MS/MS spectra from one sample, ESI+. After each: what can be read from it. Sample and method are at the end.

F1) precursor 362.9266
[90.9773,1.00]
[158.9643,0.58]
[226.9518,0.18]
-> Likely salt cluster ion: C5H5O10Na6+. RT 711 s.

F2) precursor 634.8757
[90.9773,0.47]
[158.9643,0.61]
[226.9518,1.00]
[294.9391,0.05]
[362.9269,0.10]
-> Reads as inorganic or metal-containing ion. RT 730 s.

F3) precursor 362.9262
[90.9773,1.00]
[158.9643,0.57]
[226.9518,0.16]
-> Likely salt cluster ion: C5H5O10Na6+. RT 732 s.

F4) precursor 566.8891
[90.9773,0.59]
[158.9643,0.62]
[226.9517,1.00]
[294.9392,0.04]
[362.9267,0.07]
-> Reads as inorganic or metal-containing ion. RT 726 s.

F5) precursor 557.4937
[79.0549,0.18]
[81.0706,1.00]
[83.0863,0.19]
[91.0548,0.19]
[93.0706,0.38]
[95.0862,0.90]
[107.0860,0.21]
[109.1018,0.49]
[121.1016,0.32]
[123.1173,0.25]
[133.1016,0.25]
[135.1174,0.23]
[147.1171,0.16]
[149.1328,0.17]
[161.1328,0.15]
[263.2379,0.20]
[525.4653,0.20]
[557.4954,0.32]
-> Best ion formula, uncertain: C37H65O3+. RT 727 s.
Annotated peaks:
  557.4954 C37H65O3+ (precursor)
  263.2379 C18H31O+
  161.1328 C12H17+
  149.1328 C11H17+
  147.1171 C11H15+
  135.1174 C10H15+
  133.1016 C10H13+
  123.1173 C9H15+
  121.1016 C9H13+
  109.1018 C8H13+
  107.0860 C8H11+
  95.0862 C7H11+
  93.0706 C7H9+
  91.0548 C7H7+
  83.0863 C6H11+
  81.0706 C6H9+
  79.0549 C6H7+

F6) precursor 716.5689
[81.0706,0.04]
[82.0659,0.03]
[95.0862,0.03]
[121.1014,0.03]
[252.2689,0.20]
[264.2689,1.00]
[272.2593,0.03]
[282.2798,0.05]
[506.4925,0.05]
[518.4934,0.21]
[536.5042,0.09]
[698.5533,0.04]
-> Likely the lipid HexCer 34:1;O3 (C40H77NO9, [M+H]+). RT 703 s.
Annotated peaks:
  536.5042 C34H66NO3+
  518.4934 C34H64NO2+
  506.4925 C33H64NO2+
  282.2798 C18H36NO+
  264.2689 C18H34N+
  252.2689 C17H34N+

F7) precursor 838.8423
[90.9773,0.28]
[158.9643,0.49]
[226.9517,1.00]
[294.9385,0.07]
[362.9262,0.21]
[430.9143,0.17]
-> Likely salt cluster ion: C12H8O20F6Na11+. This scan alone may not settle the call. RT 722 s.

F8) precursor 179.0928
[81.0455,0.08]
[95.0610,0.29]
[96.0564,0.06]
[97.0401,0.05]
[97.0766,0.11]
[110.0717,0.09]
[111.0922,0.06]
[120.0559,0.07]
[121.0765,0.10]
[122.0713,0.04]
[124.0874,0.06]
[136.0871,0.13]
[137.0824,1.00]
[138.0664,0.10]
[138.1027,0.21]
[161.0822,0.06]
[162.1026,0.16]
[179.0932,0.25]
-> Likely formula C8H10N4O ([M+H]+, ion C8H11N4O+). RT 742 s.
Annotated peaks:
  179.0932 C8H11N4O+ (precursor)
  161.0822 C8H9N4+ (H2O lost)
  138.0664 C6H8N3O+ (C2H3N lost)
  137.0824 C6H9N4+ (C2H2O lost)
  136.0871 C7H10N3+ (HNCO lost)
  124.0874 C6H10N3+ (C2HNO lost)
  122.0713 C6H8N3+ (C2H3NO lost)
  121.0765 C7H9N2+ (CH2N2O lost)
  120.0559 C6H6N3+ (C2H5NO lost)
  111.0922 C6H11N2+ (C2N2O lost)
  110.0717 C5H8N3+ (C3H3NO lost)
  97.0766 C5H9N2+ (C3H2N2O lost)
  97.0401 C4H5N2O+ (C4H6N2 lost)
  96.0564 C4H6N3+ (C4H5NO lost)
  95.0610 C5H7N2+ (C3H4N2O lost)
  81.0455 C4H5N2+ (C4H6N2O lost)

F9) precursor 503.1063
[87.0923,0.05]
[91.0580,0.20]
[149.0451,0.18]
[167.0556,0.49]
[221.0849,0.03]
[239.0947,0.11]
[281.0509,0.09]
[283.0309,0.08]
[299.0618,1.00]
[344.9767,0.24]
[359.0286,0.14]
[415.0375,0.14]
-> Reads as siloxane background ion. RT 718 s.

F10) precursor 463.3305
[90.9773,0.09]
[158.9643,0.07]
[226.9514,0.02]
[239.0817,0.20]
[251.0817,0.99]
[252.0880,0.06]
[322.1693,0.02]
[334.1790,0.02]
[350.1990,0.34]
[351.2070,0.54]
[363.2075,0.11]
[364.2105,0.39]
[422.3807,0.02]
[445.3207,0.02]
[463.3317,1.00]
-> Tentatively 1,4-bis(octylamino)anthracene-9,10-dione, CCCCCCCCNc1ccc(NCCCCCCCC)c2c1C(=O)c1ccccc1C2=O or a related isomer (C30H42N2O2, [M+H]+). RT 715 s.
Annotated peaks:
  463.3317 C30H43N2O2+ (precursor)
  363.2075 C23H27N2O2+
  351.2070 C22H27N2O2+
  350.1990 C22H26N2O2+•
  251.0817 C15H11N2O2+
  239.0817 C14H11N2O2+
Structure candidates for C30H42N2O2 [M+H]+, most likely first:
  0.26 1,4-bis(octylamino)anthracene-9,10-dione, CCCCCCCCNc1ccc(NCCCCCCCC)c2c1C(=O)c1ccccc1C2=O
  0.26 1,4-bis(2-ethylhexylamino)anthracene-9,10-dione, CCCCC(CC)CNc1ccc(NCC(CC)CCCC)c2c1C(=O)c1ccccc1C2=O
  0.48 something else

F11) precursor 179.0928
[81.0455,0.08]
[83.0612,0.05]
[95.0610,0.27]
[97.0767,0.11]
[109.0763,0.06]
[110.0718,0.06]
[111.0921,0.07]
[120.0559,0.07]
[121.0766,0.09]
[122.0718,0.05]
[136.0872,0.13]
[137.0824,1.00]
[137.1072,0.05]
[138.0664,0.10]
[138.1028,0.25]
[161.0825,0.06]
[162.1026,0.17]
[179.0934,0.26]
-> Likely formula C8H10N4O ([M+H]+, ion C8H11N4O+). RT 700 s.
Annotated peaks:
  179.0934 C8H11N4O+ (precursor)
  161.0825 C8H9N4+ (H2O lost)
  138.0664 C6H8N3O+ (C2H3N lost)
  137.0824 C6H9N4+ (C2H2O lost)
  136.0872 C7H10N3+ (HNCO lost)
  122.0718 C6H8N3+ (C2H3NO lost)
  121.0766 C7H9N2+ (CH2N2O lost)
  120.0559 C6H6N3+ (C2H5NO lost)
  111.0921 C6H11N2+ (C2N2O lost)
  110.0718 C5H8N3+ (C3H3NO lost)
  109.0763 C6H9N2+ (C2H2N2O lost)
  97.0767 C5H9N2+ (C3H2N2O lost)
  95.0610 C5H7N2+ (C3H4N2O lost)
  83.0612 C4H7N2+ (C4H4N2O lost)
  81.0455 C4H5N2+ (C4H6N2O lost)

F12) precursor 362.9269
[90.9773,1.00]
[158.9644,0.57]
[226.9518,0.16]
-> Likely salt cluster ion: C5H5O10Na6+. RT 705 s.

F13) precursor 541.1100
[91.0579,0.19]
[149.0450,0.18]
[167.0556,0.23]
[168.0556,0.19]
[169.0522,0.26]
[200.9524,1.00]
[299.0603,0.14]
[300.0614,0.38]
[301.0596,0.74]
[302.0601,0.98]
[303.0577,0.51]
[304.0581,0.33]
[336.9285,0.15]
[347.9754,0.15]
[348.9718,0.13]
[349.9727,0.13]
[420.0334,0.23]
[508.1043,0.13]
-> Small ions: 168.0556 C10H6N3+, 149.0450 C5H9O5+. Formula: undetermined. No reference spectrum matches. RT 719 s.

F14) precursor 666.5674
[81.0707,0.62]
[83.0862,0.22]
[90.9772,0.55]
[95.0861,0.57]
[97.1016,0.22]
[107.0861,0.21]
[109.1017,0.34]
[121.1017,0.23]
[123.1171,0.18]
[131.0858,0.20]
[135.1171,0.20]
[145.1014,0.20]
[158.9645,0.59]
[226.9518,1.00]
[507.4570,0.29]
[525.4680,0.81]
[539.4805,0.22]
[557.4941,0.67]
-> Best ion formula, uncertain: C40H76NO6+. RT 732 s.
Annotated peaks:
  557.4941 C37H65O3+
  145.1014 C11H13+
  135.1171 C10H15+
  131.0858 C10H11+
  123.1171 C9H15+
  121.1017 C9H13+
  109.1017 C8H13+
  107.0861 C8H11+
  97.1016 C7H13+
  95.0861 C7H11+
  83.0862 C6H11+
  81.0707 C6H9+

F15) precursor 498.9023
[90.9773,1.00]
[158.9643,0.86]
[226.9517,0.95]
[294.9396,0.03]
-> Likely salt cluster ion: C7H3O10F6Na6+. RT 721 s.

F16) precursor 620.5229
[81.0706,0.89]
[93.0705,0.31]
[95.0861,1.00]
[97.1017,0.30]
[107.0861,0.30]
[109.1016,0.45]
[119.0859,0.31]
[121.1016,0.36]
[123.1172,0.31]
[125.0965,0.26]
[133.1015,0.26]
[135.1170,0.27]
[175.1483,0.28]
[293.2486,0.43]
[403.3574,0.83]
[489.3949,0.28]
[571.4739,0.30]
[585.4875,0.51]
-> Best ion formula, uncertain: C38H70NO5+. RT 716 s.
Annotated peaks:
  585.4875 C38H65O4+ (H2O + NH3 lost)
  571.4739 C37H63O4+ (CH7NO lost)
  489.3949 C31H53O4+
  403.3574 C27H47O2+
  293.2486 C19H33O2+
  175.1483 C13H19+
  135.1170 C10H15+
  133.1015 C10H13+
  125.0965 C8H13O+
  123.1172 C9H15+
  121.1016 C9H13+
  119.0859 C9H11+
  109.1016 C8H13+
  107.0861 C8H11+
  97.1017 C7H13+
  95.0861 C7H11+
  93.0705 C7H9+
  81.0706 C6H9+

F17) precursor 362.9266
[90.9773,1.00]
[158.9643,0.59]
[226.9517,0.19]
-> Reads as inorganic or metal-containing ion. RT 738 s.

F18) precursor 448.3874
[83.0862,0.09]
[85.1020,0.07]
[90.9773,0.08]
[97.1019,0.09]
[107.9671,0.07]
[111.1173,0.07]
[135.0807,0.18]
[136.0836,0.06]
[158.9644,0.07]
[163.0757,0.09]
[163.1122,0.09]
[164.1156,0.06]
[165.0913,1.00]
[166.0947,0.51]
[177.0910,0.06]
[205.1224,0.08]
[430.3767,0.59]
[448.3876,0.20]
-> Neutral losses: H2O to 430.3767. Small ions: 163.1122 C11H15O+, 135.0807 C9H11O+, 111.1173 C8H15+, 97.1019 C7H13+, 85.1020 C6H13+, 83.0862 C6H11+. Formula: undetermined. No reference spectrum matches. RT 735 s.

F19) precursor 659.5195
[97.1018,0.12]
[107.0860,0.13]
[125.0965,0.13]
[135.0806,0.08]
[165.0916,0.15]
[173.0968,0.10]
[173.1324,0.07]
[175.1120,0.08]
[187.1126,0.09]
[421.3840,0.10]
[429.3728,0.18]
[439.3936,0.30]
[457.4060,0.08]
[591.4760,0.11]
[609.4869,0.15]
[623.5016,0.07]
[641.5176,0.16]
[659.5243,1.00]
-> Small ions: 173.1324 C13H17+, 135.0806 C9H11O+, 125.0965 C8H13O+, 107.0860 C8H11+, 97.1018 C7H13+. Formula: undetermined. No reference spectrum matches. RT 734 s.

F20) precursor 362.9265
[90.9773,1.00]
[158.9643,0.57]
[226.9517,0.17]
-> Likely salt cluster ion: C5H5O10Na6+. RT 720 s.

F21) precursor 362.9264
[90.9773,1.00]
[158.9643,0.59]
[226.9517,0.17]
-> Likely salt cluster ion: C5H5O10Na6+. RT 726 s.

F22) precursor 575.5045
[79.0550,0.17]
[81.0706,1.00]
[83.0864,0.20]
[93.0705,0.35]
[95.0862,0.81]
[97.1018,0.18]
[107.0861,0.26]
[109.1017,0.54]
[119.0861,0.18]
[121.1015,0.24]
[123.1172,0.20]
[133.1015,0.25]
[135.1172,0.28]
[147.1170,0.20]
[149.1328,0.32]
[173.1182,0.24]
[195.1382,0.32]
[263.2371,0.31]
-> Likely formula C37H68O5 ([M+H-H2O]+, ion C37H67O4+). RT 724 s.
Annotated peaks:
  263.2371 C18H31O+
  195.1382 C12H19O2+
  173.1182 C9H17O3+
  149.1328 C11H17+
  147.1170 C11H15+
  135.1172 C10H15+
  133.1015 C10H13+
  123.1172 C9H15+
  121.1015 C9H13+
  119.0861 C9H11+
  109.1017 C8H13+
  107.0861 C8H11+
  97.1018 C7H13+
  95.0862 C7H11+
  93.0705 C7H9+
  83.0864 C6H11+
  81.0706 C6H9+
  79.0550 C6H7+

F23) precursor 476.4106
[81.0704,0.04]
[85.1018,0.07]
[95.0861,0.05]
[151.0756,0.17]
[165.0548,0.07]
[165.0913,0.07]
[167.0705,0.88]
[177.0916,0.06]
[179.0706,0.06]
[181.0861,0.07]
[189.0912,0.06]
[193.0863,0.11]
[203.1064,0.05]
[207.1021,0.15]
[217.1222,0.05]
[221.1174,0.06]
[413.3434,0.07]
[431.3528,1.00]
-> Best ion formula, uncertain: C30H54NO3+. The call may need more than this one scan. RT 703 s.
Annotated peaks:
  431.3528 C28H47O3+ (C2H7N lost)
  413.3434 C28H45O2+ (C2H9NO lost)
  221.1174 C13H17O3+
  217.1222 C14H17O2+
  207.1021 C12H15O3+
  203.1064 C13H15O2+
  193.0863 C11H13O3+
  189.0912 C12H13O2+
  181.0861 C10H13O3+
  179.0706 C10H11O3+
  177.0916 C11H13O2+
  167.0705 C9H11O3+
  165.0913 C10H13O2+
  165.0548 C9H9O3+
  151.0756 C9H11O2+
  95.0861 C7H11+
  85.1018 C6H13+
  81.0704 C6H9+

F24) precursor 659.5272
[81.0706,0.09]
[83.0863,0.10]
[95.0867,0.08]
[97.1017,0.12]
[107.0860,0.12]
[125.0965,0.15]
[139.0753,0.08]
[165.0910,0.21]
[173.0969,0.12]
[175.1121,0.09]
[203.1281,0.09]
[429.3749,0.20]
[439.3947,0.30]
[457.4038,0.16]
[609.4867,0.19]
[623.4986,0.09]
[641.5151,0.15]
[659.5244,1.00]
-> Tentative formulas, best first: C41H71O6+ (score 0.82, explains 88%). If right, neutral C41H70O6, [M+H]+. Under C41H71O6+: peaks explained: 641.5151 C41H69O5+, 609.4867 C40H65O4+, 457.4038 C31H53O2+, 439.3947 C31H51O+, 429.3749 C29H49O2+, 203.1281 C10H19O4+, 175.1121 C12H15O+, 173.0969 C12H13O+, 165.0910 C10H13O2+, 139.0753 C8H11O2+, 125.0965 C8H13O+, 107.0860 C8H11+, 97.1017 C7H13+, 95.0867 C7H11+, 83.0863 C6H11+, 81.0706 C6H9+. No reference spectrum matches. RT 734 s.

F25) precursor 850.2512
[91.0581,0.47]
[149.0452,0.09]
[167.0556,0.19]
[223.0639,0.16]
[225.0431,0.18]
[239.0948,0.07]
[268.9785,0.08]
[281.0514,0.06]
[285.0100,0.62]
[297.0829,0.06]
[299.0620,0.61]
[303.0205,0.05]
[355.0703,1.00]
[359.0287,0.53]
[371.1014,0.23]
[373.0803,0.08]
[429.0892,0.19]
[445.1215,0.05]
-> Reads as siloxane background ion. RT 708 s.

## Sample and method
Source: Mus musculus
Instrument: Q Exactive
This injection: extract: methanol-water (4:1); health: healthy; material: feces; method: C18 reverse phase, positive ESI, Q Exactive
Study: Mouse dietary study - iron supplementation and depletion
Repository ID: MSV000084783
